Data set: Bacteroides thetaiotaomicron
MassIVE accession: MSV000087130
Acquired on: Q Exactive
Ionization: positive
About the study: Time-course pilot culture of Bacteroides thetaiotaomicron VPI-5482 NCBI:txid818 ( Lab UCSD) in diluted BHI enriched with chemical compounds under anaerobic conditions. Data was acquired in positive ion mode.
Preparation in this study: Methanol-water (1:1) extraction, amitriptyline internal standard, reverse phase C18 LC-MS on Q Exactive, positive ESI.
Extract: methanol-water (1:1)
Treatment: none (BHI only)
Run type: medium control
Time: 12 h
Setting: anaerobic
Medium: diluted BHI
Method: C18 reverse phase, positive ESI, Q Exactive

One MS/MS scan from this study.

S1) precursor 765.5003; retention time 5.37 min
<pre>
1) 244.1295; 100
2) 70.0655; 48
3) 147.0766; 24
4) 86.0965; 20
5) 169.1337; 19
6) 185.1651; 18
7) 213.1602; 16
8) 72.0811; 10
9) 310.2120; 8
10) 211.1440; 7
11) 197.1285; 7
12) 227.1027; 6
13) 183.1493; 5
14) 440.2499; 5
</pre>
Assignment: Low-mass fragments fit 169.1337 C9H17N2O+, 147.0766 C5H11N2O3+, 86.0965 C5H12N+, 72.0811 C4H10N+, 70.0655 C4H8N+. Commonly read as 86.0965 (leucine or isoleucine immonium), 70.0655 (proline immonium), though other structures fit. No formula scored well. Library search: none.
